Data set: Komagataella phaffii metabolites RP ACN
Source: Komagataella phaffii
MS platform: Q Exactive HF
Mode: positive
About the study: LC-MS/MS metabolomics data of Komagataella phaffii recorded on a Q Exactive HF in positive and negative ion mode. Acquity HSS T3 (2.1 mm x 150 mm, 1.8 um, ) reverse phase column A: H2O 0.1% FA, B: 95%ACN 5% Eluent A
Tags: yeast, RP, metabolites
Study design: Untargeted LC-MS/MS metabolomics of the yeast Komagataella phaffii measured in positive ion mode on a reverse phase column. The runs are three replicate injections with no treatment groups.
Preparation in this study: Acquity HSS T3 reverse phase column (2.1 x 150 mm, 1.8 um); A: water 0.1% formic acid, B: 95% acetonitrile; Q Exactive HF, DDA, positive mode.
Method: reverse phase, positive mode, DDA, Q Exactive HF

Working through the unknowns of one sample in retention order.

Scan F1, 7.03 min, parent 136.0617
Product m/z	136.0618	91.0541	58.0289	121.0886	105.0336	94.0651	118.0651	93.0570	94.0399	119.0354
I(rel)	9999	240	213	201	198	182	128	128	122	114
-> Fragments: 119.0354 C5H3N4+, 94.0399 C4H4N3+. Ion formula C5H6N5+; adduct and structure open.

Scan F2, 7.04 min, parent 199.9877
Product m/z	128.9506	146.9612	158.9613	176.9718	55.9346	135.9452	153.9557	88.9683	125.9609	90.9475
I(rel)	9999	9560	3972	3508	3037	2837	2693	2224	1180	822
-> Reads as inorganic or metal-containing ion. Confidence 0.80.

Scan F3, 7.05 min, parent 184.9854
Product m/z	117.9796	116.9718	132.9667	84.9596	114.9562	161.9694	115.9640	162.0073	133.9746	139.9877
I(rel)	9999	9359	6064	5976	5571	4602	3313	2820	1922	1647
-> Reads as inorganic or metal-containing ion. Confidence 0.80.

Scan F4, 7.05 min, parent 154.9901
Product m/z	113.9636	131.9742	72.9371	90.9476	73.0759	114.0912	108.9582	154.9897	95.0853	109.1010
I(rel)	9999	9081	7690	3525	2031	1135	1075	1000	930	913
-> Reads as inorganic or metal-containing ion. Confidence 0.80.

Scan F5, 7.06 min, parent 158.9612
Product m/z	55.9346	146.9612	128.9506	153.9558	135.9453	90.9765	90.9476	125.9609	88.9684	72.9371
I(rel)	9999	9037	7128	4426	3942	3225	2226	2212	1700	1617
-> Likely iron adduct ion: FeC3H5NO3+. Confidence 0.97.

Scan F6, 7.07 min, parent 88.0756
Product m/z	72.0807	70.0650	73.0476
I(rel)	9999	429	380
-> Ion formula C4H10NO+; adduct and structure open.

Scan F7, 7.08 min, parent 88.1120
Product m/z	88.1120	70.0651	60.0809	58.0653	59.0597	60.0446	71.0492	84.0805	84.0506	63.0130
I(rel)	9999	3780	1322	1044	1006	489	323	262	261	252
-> C5H14N+; most likely C5H13N as [M+H]+. No structure assigned.

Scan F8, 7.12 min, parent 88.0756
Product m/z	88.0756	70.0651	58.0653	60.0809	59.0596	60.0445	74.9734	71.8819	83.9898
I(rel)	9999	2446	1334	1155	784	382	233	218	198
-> Ion formula C4H10NO+; adduct and structure open. This scan alone may not settle the call. Confidence 0.98.

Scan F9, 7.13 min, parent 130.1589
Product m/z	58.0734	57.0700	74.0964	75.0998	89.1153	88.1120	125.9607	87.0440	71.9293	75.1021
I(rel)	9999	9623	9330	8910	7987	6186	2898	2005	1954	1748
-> Ion formula C8H20N+; adduct and structure open. Some main peaks are unassigned, so the spectrum may be mixed.

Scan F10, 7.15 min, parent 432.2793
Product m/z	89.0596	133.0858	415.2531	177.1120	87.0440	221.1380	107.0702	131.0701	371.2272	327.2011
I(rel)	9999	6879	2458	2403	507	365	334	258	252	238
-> Likely Nonaethylene glycol, OCCOCCOCCOCCOCCOCCOCCOCCOCCO (C18H38O10, [M+NH4]+). Class: Organooxygen compounds. Confidence 0.88.
Structure candidates for C18H38O10 [M+NH4]+, most likely first: Nonaethylene glycol, OCCOCCOCCOCCOCCOCCOCCOCCOCCO (0.88) | none of these (0.12)

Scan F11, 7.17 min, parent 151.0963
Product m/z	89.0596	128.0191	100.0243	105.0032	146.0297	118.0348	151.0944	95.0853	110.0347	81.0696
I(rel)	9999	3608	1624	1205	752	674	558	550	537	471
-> Likely Triethylene glycol, OCCOCCOCCO (C6H14O4, [M+H]+). Confidence 0.76.
Structure candidates for C6H14O4 [M+H]+, most likely first: Triethylene glycol, OCCOCCOCCO (0.76) | none of these (0.24)

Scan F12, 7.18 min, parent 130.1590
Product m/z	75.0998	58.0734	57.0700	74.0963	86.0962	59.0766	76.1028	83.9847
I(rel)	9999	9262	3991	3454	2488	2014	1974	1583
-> Peaks explained: 86.0962 C5H12N+, 74.0963 C4H12N+, 57.0700 C4H9+. Ion formula C8H20N+; adduct and structure open. Some main peaks are unassigned, so the spectrum may be mixed.

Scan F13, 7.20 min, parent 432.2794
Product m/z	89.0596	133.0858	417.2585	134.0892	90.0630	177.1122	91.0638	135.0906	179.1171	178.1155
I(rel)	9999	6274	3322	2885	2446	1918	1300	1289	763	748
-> Main product ions: 177.1122 C8H17O4+, 133.0858 C6H13O3+, 89.0596 C4H9O2+. Likely Nonaethylene glycol, OCCOCCOCCOCCOCCOCCOCCOCCOCCO (C18H38O10, [M+NH4]+). Class: Organooxygen compounds. Confidence 0.83.
Structure candidates for C18H38O10 [M+NH4]+, most likely first: Nonaethylene glycol, OCCOCCOCCOCCOCCOCCOCCOCCOCCO (0.83) | none of these (0.17)

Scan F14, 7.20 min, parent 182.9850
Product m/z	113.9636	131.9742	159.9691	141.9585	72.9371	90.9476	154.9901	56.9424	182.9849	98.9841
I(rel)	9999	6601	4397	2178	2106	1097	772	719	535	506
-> Reads as inorganic or metal-containing ion. Confidence 0.80.

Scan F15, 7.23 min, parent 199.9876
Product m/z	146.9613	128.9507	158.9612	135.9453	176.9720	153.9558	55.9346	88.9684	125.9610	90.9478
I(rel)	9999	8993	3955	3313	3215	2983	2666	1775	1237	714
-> Reads as inorganic or metal-containing ion. Confidence 0.80.

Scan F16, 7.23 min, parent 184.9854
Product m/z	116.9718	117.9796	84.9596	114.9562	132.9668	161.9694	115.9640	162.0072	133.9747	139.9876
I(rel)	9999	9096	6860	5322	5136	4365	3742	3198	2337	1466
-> Reads as inorganic or metal-containing ion. Confidence 0.80.

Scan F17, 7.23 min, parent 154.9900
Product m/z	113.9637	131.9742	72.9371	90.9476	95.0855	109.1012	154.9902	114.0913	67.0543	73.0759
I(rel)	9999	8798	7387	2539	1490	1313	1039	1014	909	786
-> Reads as inorganic or metal-containing ion. Confidence 0.80.

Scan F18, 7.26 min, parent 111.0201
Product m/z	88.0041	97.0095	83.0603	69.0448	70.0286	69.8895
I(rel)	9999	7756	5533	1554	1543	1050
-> Tentative composition C4H8KO+. Another ion of the same compound would help confirm this.

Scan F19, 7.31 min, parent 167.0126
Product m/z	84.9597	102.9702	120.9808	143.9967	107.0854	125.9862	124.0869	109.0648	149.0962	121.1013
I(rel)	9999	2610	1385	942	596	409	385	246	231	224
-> Reads as inorganic or metal-containing ion. Confidence 0.80.

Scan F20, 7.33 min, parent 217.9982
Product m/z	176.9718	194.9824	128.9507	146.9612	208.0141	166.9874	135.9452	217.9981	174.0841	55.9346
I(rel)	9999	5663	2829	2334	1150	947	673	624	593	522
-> Reads as inorganic or metal-containing ion. Confidence 0.80.

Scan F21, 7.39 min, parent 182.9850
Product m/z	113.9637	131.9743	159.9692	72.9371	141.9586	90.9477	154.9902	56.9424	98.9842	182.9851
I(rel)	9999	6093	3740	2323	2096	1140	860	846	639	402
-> Reads as inorganic or metal-containing ion. Confidence 0.80.

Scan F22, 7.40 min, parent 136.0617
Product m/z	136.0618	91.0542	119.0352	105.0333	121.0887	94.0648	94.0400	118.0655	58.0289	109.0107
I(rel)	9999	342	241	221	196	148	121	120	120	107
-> Ion formula C5H6N5+; adduct and structure open.

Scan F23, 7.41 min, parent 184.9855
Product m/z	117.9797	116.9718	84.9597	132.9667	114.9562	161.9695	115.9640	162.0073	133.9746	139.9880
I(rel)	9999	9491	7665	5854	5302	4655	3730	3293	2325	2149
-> Reads as inorganic or metal-containing ion. Confidence 0.80.

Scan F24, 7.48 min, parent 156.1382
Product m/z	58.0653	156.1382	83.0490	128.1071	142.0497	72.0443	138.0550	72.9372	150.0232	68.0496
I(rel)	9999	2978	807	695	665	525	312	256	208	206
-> Fragments: 83.0490 C5H7O+, 58.0653 C3H8N+. Likely Triacetonamine, CC1(C)CC(=O)CC(C)(C)N1 (C9H17NO, [M+H]+). Confidence 0.79.
Structure candidates for C9H17NO [M+H]+, most likely first: Triacetonamine, CC1(C)CC(=O)CC(C)(C)N1 (0.79) | none of these (0.21)

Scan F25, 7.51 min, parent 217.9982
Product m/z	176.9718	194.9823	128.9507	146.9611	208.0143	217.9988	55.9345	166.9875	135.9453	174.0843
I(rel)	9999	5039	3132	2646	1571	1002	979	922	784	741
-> Reads as inorganic or metal-containing ion. Confidence 0.80.

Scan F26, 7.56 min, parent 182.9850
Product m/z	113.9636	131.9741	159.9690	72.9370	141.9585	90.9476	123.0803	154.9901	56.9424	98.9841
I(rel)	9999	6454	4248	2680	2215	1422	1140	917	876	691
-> Reads as inorganic or metal-containing ion. Confidence 0.80.

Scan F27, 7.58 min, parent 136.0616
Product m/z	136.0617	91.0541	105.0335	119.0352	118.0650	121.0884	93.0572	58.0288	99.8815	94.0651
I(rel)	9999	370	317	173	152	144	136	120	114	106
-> Ion formula C5H6N5+; adduct and structure open.

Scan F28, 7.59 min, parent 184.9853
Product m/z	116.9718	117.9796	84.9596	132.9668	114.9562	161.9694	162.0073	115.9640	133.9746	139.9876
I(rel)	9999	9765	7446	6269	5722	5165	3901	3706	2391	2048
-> Reads as inorganic or metal-containing ion. Confidence 0.80.

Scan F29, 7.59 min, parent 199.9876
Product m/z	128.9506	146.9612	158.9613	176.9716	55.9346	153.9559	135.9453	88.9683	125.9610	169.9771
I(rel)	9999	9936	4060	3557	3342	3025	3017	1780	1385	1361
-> Reads as inorganic or metal-containing ion. Confidence 0.80.

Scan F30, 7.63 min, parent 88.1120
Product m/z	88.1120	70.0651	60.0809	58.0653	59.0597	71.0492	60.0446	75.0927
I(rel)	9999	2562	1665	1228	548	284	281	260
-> Fragments: 60.0809 C3H10N+, 58.0653 C3H8N+. C5H14N+; most likely C5H13N as [M+H]+. No structure assigned.

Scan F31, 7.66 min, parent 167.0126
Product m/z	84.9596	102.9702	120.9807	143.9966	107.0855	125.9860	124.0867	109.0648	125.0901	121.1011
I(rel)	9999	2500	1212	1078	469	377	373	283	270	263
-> Reads as inorganic or metal-containing ion. Confidence 0.80.

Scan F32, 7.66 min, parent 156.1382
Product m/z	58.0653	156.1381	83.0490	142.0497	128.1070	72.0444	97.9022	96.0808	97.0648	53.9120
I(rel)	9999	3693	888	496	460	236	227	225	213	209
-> Peaks explained: 128.1070 C7H14NO+, 83.0490 C5H7O+, 58.0653 C3H8N+. Likely Triacetonamine, CC1(C)CC(=O)CC(C)(C)N1 (C9H17NO, [M+H]+). Confidence 0.78.
Structure candidates for C9H17NO [M+H]+, most likely first: Triacetonamine, CC1(C)CC(=O)CC(C)(C)N1 (0.78) | none of these (0.22)

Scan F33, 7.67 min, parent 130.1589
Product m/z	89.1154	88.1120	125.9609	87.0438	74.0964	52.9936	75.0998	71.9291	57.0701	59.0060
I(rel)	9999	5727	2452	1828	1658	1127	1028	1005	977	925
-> Fragments: 88.1120 C5H14N+, 74.0964 C4H12N+, 57.0701 C4H9+. Ion formula C8H20N+; adduct and structure open. Some main peaks are unassigned, so the spectrum may be mixed.

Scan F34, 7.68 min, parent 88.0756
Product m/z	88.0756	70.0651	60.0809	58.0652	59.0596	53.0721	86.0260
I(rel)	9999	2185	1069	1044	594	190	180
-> C4H10NO+; most likely C4H9NO as [M+H]+. No structure assigned. This scan alone may not settle the call. Confidence 0.89.
Structure candidates for C4H9NO [M+H]+, most likely first: Morpholine, C1COCCN1 (0.34) | 1-(ethylamino)ethenol, C=C(O)NCC (0.08) | 1-ethylaziridin-2-ol, CCN1CC1O (0.06) | 2-(1-Aziridinyl)ethanol, OCCN1CC1 (0.04) | none of these (0.48)
